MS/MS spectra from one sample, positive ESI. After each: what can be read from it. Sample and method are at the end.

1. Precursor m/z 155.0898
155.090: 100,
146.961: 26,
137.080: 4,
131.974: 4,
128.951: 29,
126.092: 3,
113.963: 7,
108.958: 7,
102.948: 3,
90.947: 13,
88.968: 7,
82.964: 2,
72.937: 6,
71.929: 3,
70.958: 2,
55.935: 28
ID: Losses from the precursor: H2O to 137.080. Formula: undetermined. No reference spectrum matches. Retention time: 6.3 min.

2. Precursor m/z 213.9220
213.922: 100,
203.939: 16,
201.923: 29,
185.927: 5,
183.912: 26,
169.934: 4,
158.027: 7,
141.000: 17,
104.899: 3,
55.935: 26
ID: Reads as inorganic or metal-containing ion. Estimated probability 0.80. Retention time: 6.4 min.

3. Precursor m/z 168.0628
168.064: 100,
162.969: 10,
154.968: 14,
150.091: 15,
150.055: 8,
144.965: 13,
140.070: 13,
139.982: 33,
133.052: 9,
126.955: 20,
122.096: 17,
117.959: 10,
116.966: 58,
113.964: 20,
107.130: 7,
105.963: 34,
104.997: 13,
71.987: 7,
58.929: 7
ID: Ion formula probably C6H11NNaO3+. Another ion of the same compound would help confirm this. Retention time: 6.7 min.

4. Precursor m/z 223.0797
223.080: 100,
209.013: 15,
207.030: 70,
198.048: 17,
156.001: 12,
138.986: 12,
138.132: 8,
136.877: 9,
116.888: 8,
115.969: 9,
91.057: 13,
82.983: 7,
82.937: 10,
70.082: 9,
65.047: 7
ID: Reads as siloxane background ion. Estimated probability 0.95. Retention time: 5.5 min.

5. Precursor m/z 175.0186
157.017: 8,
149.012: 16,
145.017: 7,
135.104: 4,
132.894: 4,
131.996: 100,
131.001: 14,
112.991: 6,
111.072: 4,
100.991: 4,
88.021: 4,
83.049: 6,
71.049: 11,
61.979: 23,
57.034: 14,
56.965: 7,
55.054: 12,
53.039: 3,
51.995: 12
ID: Fragments with one fitting formula: 83.049 C5H7O+, 71.049 C4H7O+, 57.034 C3H5O+, 55.054 C4H7+. Formula: undetermined. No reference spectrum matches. Retention time: 6.1 min.

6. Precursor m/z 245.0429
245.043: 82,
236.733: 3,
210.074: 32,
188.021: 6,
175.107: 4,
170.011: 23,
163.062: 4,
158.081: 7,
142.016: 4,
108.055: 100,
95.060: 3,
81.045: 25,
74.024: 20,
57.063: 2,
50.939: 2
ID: Losses from the precursor: C2H5NO2 to 170.011. Fragments with one fitting formula: 108.055 C5H6N3+, 81.045 C4H5N2+, 74.024 C2H4NO2+. Formula candidates: C8H10ClN4O3+ (80% of fragment height). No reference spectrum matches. Retention time: 6.6 min.

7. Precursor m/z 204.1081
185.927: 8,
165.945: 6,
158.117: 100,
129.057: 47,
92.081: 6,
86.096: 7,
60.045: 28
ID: Formula: undetermined. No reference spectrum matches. Retention time: 5.4 min.

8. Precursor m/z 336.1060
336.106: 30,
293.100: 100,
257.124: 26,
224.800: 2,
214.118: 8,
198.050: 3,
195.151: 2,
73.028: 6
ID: Losses from the precursor: HNCO to 293.100. Fragments with one fitting formula: 73.028 C3H5O2+. Formula: undetermined. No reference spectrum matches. Retention time: 6.3 min.

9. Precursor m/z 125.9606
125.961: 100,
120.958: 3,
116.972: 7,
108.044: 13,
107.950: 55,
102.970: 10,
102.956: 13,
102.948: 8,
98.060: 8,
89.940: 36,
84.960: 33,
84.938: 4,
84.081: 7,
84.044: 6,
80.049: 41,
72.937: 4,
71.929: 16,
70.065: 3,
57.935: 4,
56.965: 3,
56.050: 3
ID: Reads as inorganic or metal-containing ion. Estimated probability 0.80. Retention time: 5.5 min.

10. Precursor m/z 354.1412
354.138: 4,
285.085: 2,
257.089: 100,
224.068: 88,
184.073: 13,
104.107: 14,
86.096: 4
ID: Fragments with one fitting formula: 104.107 C5H14NO+. Formula candidates: C12H25N3O7P+ (87% of fragment height); C17H21N3NaO4+ (87% of fragment height). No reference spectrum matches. Retention time: 6.6 min.

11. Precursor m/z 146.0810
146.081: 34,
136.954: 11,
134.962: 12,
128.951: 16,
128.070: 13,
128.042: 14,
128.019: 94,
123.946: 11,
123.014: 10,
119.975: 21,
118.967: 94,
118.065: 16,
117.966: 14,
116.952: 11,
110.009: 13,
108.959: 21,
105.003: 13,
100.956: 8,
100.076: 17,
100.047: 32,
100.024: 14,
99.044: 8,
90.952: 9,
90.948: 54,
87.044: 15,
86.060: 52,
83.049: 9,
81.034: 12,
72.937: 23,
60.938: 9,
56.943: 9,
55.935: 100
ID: Ion C6H12NO3+, likely [M+H]+ of C6H11NO3; structure open. Much of the strong signal is not assigned to this ion. Retention time: 6.7 min.

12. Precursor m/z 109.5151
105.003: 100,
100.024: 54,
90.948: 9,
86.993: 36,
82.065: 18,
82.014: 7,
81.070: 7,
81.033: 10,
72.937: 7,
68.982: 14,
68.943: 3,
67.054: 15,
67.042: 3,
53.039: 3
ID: Formula: undetermined. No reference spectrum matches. Retention time: 6.6 min.

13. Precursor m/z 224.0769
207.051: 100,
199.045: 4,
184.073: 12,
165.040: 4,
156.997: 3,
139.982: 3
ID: Losses from the precursor: NH3 to 207.051. Formula candidates: C8H18NO2S2+ (50% of fragment height). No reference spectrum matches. Retention time: 6.6 min.

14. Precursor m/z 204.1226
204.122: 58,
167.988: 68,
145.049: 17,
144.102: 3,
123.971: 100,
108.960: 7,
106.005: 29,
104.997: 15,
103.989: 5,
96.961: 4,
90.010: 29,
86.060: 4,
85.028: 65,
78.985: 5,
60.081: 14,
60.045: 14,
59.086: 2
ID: Ion formula C9H18NO4+; adduct and structure open. Retention time: 6.6 min.

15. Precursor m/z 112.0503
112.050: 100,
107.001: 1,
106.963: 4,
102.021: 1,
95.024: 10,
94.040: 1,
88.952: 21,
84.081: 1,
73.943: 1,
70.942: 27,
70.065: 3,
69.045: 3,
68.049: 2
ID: Ion C4H6N3O+, likely [M+H]+ of C4H5N3O; structure open. Retention time: 6.6 min.

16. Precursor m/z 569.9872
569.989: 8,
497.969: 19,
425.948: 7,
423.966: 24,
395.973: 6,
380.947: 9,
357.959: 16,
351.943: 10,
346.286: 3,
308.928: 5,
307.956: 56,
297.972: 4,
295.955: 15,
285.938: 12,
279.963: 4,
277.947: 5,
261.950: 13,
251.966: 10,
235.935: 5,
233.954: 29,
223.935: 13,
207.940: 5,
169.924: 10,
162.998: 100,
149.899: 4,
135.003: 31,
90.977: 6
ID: Reads as inorganic or metal-containing ion. Estimated probability 0.80. Retention time: 6.7 min.

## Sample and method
Species: Homo sapiens
Sample: method: LC-MS/MS positive, data-dependent MS2 setting IE2; material: serum
Dataset: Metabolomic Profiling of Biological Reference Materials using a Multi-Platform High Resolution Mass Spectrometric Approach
Tags: Metabolomics, Biofluid
MassIVE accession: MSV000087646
